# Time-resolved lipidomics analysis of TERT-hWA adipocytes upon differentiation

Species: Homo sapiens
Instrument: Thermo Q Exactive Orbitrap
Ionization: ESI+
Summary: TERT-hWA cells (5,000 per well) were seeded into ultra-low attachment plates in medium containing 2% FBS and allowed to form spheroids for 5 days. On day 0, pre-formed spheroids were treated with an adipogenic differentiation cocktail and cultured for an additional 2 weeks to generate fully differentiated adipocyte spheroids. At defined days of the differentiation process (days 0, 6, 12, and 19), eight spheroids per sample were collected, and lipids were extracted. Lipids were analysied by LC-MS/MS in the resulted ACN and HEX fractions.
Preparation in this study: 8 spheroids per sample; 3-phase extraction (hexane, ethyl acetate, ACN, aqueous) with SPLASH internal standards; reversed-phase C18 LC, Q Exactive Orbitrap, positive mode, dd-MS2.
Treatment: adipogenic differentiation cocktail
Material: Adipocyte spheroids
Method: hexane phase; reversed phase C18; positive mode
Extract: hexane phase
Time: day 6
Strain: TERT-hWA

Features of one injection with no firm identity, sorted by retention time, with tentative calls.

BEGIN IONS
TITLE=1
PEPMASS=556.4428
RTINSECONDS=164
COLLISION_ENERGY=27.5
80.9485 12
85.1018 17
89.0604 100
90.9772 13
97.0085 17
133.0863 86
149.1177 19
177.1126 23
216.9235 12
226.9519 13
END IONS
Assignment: [M+NH4]+ of C28H58O9; a weak lead is Octaethylene glycol monododecyl ether, CCCCCCCCCCCCOCCOCCOCCOCCOCCOCCOCCOCCO or something close to it. Class: Organooxygen compounds. This scan alone may not settle the call. Confidence 0.53.
Structure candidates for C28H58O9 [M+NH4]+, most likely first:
  Octaethylene glycol monododecyl ether, CCCCCCCCCCCCOCCOCCOCCOCCOCCOCCOCCOCCO: 53%
  CCCCCCOCCOCCOCCOCCOCCOCCOCCOCCOCCCCCC: 5%
  CCCCCCCCCCCCC(O)COCCOCCOCCOCCOCCOCCOCCO: 3%
  something else: 39%
Fragment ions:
  177.1126 C8H17O4+
  149.1177 C7H17O3+
  133.0863 C6H13O3+
  89.0604 C4H9O2+
  85.1018 C6H13+

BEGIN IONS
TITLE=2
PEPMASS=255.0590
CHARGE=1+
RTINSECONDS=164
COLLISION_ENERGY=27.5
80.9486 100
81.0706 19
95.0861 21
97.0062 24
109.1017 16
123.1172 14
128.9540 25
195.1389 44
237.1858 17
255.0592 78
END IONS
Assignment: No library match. Formula: undetermined.

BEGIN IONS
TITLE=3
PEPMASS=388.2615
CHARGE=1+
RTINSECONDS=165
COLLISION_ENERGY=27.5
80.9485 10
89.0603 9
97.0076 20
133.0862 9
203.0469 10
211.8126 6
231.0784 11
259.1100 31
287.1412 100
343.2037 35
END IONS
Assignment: Likely formula C20H35O4P ([M+NH4]+, ion C20H39NO4P+). Confidence 0.86.
Fragment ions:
  343.2037 C18H32O4P+ (loss of C2H7N)
  287.1412 C14H24O4P+ (loss of C6H15N)
  259.1100 C12H20O4P+ (loss of C8H19N)
  231.0784 C10H16O4P+ (loss of C10H23N)
  203.0469 C8H12O4P+ (loss of C12H27N)

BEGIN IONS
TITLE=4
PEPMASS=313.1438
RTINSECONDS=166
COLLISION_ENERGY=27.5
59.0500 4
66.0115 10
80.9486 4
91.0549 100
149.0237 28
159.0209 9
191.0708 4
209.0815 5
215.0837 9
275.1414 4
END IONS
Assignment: [M+H]+ of C19H20O4; probably Benzyl butyl phthalate, CCCCOC(=O)c1ccccc1C(=O)OCc1ccccc1 or a near isomer. Confidence 0.83.
Structure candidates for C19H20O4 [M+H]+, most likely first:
  Benzyl butyl phthalate, CCCCOC(=O)c1ccccc1C(=O)OCc1ccccc1: 83%
  something else: 17%
Fragment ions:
  209.0815 C11H13O4+ (loss of C8H8)
  191.0708 C11H11O3+ (loss of C8H10O)
  149.0237 C8H5O3+ (loss of C11H16O)
  91.0549 C7H7+

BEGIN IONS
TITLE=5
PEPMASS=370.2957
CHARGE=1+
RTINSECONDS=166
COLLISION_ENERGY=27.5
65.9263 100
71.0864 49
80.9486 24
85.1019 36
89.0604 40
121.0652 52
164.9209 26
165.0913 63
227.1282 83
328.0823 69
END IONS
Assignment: Likely formula C21H36O4 ([M+NH4]+, ion C21H40NO4+). Confidence 0.95.
Structure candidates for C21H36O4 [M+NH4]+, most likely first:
  CCCCCCC(C)(C)c1ccc(OCCOCCOCCO)cc1: 18%
  something else: 82%
Fragment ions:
  227.1282 C12H19O4+ (loss of C9H21N)
  165.0913 C10H13O2+
  121.0652 C8H9O+
  85.1019 C6H13+
  71.0864 C5H11+

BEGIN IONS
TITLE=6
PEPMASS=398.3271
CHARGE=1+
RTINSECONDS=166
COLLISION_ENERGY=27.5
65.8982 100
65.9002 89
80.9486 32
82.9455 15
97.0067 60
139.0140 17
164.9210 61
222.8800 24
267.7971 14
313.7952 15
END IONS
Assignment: Ion formula C23H44NO4+; adduct and structure open. This scan alone may not settle the call. Some main peaks are unassigned, so the spectrum may be mixed.

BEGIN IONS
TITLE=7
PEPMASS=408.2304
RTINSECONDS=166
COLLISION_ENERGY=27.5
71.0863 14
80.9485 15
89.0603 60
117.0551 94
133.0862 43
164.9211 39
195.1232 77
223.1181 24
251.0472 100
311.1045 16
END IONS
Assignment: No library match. Formula: undetermined. By mass alone: 133.0862 C6H13O3+, 117.0551 C5H9O3+, 89.0603 C4H9O2+, 71.0863 C5H11+. Commonly read as 133.0862 (polyethylene glycol unit), 89.0603 (polyethylene glycol unit), though other structures fit. The spectrum may be mixed.

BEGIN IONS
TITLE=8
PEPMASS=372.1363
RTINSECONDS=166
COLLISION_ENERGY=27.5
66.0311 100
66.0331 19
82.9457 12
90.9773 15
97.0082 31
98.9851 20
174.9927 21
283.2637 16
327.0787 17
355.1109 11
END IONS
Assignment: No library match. Formula: undetermined. The spectrum may be mixed.

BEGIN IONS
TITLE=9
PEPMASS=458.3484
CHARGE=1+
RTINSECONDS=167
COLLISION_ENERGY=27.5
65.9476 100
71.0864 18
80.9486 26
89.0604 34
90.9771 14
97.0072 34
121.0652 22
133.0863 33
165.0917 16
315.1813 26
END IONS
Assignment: Tentative composition C25H48NO6+. Some main peaks are unassigned, so the spectrum may be mixed.

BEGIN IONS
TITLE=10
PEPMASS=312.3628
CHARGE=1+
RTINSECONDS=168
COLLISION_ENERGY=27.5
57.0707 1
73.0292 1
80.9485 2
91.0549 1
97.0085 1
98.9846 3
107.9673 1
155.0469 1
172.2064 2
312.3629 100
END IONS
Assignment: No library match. Formula: undetermined. By mass alone: 172.2064 C11H26N+, 91.0549 C7H7+, 73.0292 C3H5O2+, 57.0707 C4H9+. Commonly read as 91.0549 (benzyl or tropylium), though other structures fit.

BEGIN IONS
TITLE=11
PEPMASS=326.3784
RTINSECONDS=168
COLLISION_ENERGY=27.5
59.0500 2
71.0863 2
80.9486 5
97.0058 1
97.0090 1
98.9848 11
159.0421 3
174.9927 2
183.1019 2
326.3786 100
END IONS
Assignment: Tentative composition C22H48N+. The call may need more than this one scan.

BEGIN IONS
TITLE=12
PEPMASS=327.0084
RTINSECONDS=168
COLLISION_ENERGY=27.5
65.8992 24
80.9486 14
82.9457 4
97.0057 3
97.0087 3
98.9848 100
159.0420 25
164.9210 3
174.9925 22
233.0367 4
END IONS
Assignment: Tentative composition C9H19Cl3O4P+. The spectrum may be mixed.

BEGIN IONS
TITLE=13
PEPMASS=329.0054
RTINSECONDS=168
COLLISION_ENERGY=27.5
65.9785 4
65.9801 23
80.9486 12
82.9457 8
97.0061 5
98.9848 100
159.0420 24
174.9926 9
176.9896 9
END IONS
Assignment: Tentative composition C9H19Cl3O4P+. What was isolated is the M+2 isotope of that ion.

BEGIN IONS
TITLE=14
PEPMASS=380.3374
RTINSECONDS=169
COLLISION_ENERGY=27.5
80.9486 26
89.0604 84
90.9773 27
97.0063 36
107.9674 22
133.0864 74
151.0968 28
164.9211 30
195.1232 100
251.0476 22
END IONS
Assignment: [M+NH4]+ of C20H42O5; a weak lead is 3,6,9,12-Tetraoxatetracosan-1-ol, CCCCCCCCCCCCOCCOCCOCCOCCO or something close to it. Confidence 0.58.
Structure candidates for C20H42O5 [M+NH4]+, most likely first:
  3,6,9,12-Tetraoxatetracosan-1-ol, CCCCCCCCCCCCOCCOCCOCCOCCO: 58%
  2-[2-[2-(2-dodecan-2-yloxyethoxy)ethoxy]ethoxy]ethanol, CCCCCCCCCCC(C)OCCOCCOCCOCCO: 15%
  something else: 27%
Fragment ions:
  195.1232 C8H19O5+ (loss of C12H27N)
  151.0968 C6H15O4+

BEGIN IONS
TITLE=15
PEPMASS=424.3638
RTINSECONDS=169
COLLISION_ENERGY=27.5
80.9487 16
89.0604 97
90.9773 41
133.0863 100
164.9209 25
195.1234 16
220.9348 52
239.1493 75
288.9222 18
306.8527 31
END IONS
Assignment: [M+NH4]+ of C22H46O6; a weak lead is Laureth-5, CCCCCCCCCCCCOCCOCCOCCOCCOCCO or something close to it. Confidence 0.58.
Structure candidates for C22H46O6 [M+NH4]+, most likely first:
  Laureth-5, CCCCCCCCCCCCOCCOCCOCCOCCOCCO: 58%
  CCCCCCCCCCC(C)OCCOCCOCCOCCOCCO: 11%
  something else: 31%
Fragment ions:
  239.1493 C10H23O6+ (loss of C12H27N)
  195.1234 C8H19O5+

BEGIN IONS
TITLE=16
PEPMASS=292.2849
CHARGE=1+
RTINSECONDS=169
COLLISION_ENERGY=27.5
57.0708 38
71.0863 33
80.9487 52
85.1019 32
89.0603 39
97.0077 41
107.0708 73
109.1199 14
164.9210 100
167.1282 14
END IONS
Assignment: Ion formula C16H38NO3+; adduct and structure open. This scan alone may not settle the call. Some main peaks are unassigned, so the spectrum may be mixed.

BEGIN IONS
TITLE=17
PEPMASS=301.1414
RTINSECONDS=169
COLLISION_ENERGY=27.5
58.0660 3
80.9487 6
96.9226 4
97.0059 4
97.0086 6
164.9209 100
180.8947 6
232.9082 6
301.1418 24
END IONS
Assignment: Ion formula C16H22NaO4+; adduct and structure open. Another ion of the same compound would help confirm this. Some main peaks are unassigned, so the spectrum may be mixed.

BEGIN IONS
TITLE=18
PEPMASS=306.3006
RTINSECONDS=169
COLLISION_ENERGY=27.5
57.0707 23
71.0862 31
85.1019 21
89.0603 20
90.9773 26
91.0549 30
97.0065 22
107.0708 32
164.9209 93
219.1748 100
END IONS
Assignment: Likely formula C17H36O3 ([M+NH4]+, ion C17H40NO3+). Some main peaks are unassigned, so the spectrum may be mixed.

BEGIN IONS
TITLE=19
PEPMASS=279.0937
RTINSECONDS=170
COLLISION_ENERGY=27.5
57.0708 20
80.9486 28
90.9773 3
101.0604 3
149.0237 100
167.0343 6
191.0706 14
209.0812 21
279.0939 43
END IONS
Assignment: Tentative composition C18H16OP+. Some main peaks are unassigned, so the spectrum may be mixed. The spectrum may be mixed.

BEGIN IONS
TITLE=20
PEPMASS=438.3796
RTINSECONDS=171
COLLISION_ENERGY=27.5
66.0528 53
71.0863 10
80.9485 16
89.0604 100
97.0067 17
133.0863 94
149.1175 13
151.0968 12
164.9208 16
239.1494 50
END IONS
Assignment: Likely formula C23H48O6 ([M+NH4]+, ion C23H52NO6+). Confidence 0.83.
Structure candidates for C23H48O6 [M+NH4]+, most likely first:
  2-[2-[2-[2-(2-tridecoxyethoxy)ethoxy]ethoxy]ethoxy]ethanol, CCCCCCCCCCCCCOCCOCCOCCOCCOCCO: 15%
  CCCCCCCCCCCC(C)OCCOCCOCCOCCOCCO (in silico): 8%
  something else: 77%
Fragment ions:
  239.1494 C10H23O6+ (loss of C13H29N)
  151.0968 C6H15O4+
  149.1175 C7H17O3+
  71.0863 C5H11+

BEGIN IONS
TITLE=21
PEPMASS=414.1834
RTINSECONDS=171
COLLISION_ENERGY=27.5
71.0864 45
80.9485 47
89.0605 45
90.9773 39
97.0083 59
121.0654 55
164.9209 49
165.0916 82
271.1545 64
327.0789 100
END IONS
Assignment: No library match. Formula: undetermined. By mass alone: 121.0654 C8H9O+, 89.0605 C4H9O2+, 71.0864 C5H11+. Commonly read as 89.0605 (polyethylene glycol unit), though other structures fit.

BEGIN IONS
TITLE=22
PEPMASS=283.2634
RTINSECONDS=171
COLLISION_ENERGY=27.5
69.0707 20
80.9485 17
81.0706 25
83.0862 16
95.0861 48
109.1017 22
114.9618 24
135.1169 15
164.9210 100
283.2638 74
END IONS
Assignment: Likely formula C18H34O2 ([M+H]+, ion C18H35O2+). Confidence 0.89.
Fragment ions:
  283.2638 C18H35O2+ precursor
  135.1169 C10H15+ (loss of C8H20O2)
  109.1017 C8H13+ (loss of C10H22O2)
  95.0861 C7H11+ (loss of C11H24O2)
  83.0862 C6H11+
  81.0706 C6H9+
  69.0707 C5H9+

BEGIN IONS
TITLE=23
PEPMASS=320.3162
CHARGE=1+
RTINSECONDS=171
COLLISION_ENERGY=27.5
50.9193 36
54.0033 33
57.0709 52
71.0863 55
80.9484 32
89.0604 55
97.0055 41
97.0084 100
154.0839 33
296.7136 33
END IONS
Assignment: Tentative composition C18H42NO3+. This scan alone may not settle the call. Some main peaks are unassigned, so the spectrum may be mixed.

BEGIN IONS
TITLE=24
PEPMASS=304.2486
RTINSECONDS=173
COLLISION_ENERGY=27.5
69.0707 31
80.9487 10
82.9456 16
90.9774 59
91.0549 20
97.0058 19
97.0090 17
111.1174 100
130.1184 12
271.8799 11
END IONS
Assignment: Ion formula C16H34NO4+; adduct and structure open. This scan alone may not settle the call.

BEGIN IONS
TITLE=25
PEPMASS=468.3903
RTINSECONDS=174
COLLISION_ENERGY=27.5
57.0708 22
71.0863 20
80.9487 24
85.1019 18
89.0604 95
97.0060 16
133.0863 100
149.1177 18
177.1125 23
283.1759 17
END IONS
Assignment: Likely formula C24H50O7 ([M+NH4]+, ion C24H54NO7+). Confidence 0.77.
Structure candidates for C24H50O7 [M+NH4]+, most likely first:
  Hexaethylene glycol monododecyl ether, CCCCCCCCCCCCOCCOCCOCCOCCOCCOCCO: 19%
  something else: 81%
Fragment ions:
  283.1759 C12H27O7+ (loss of C12H27N)
  149.1177 C7H17O3+
  85.1019 C6H13+
  71.0863 C5H11+
  57.0708 C4H9+

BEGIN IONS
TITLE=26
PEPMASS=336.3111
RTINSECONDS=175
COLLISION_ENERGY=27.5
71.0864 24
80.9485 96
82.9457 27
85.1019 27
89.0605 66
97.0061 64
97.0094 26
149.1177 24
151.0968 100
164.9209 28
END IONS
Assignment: [M+NH4]+ of C18H38O4; a weak lead is Triethylene Glycol Monododecyl Ether, CCCCCCCCCCCCOCCOCCOCCO or something close to it.

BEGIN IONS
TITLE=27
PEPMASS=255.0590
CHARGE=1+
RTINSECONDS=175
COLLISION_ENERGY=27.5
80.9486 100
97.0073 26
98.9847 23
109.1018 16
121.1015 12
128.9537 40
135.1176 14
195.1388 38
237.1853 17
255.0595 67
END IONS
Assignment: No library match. Formula: undetermined. The spectrum may be mixed.

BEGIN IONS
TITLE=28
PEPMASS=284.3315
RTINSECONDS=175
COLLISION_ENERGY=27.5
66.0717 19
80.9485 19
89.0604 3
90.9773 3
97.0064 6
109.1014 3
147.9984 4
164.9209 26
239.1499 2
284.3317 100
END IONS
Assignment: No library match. Formula: undetermined. The spectrum may be mixed.

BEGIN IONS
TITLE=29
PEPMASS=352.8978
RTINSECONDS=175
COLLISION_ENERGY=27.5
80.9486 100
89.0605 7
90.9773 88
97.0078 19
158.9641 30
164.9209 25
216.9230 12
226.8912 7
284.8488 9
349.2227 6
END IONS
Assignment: Likely inorganic or metal-containing ion. Confidence 0.80.

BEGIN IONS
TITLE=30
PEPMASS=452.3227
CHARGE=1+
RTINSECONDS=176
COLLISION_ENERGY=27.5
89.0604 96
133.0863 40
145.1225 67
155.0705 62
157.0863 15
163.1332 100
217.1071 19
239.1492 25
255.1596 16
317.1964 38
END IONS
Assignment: Likely Bis[2-(2-butoxyethoxy)ethyl] hexandioate, CCCCOCCOCCOC(=O)CCCCC(=O)OCCOCCOCCCC (C22H42O8, [M+NH4]+). Confidence 0.71.
Structure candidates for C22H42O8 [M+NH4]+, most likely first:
  Bis[2-(2-butoxyethoxy)ethyl] hexandioate, CCCCOCCOCCOC(=O)CCCCC(=O)OCCOCCOCCCC: 71%
  something else: 29%
Fragment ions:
  239.1492 C10H23O6+
  217.1071 C10H17O5+
  163.1332 C8H19O3+ (piece *OCCOCCOCCCC)
  157.0863 C8H13O3+
  155.0705 C8H11O3+
  145.1225 C8H17O2+ (piece *CCOCCOCCCC)
  133.0863 C6H13O3+
  89.0604 C4H9O2+

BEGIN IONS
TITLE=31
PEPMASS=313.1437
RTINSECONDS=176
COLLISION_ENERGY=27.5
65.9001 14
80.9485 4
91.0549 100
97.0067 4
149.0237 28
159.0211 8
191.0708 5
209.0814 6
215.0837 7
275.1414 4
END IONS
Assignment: [M+H]+ of C19H20O4; probably Benzyl butyl phthalate, CCCCOC(=O)c1ccccc1C(=O)OCc1ccccc1 or a near isomer. Class: Benzene and substituted derivatives. Confidence 0.82.
Structure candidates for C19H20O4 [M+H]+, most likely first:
  Benzyl butyl phthalate, CCCCOC(=O)c1ccccc1C(=O)OCc1ccccc1: 82%
  something else: 18%
Fragment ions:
  209.0814 C11H13O4+ (loss of C8H8)
  191.0708 C11H11O3+ (loss of C8H10O)
  149.0237 C8H5O3+ (loss of C11H16O)
  91.0549 C7H7+

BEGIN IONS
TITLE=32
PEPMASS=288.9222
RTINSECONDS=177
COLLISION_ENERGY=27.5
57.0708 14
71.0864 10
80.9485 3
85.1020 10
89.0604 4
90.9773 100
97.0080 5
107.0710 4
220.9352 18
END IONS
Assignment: Likely inorganic or metal-containing ion. Confidence 0.80. The spectrum may be mixed.

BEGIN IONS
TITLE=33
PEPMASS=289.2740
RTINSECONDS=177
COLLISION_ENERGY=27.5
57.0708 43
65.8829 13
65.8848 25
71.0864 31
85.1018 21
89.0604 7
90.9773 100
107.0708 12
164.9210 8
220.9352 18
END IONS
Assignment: Tentative composition C17H37O3+. Another ion of the same compound would help confirm this. Some main peaks are unassigned, so the spectrum may be mixed. The spectrum may be mixed.

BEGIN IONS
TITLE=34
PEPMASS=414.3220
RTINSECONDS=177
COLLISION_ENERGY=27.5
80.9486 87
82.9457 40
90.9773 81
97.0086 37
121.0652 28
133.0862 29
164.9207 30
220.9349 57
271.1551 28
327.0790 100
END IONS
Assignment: Tentative composition C23H44NO5+. Some main peaks are unassigned, so the spectrum may be mixed. The spectrum may be mixed.
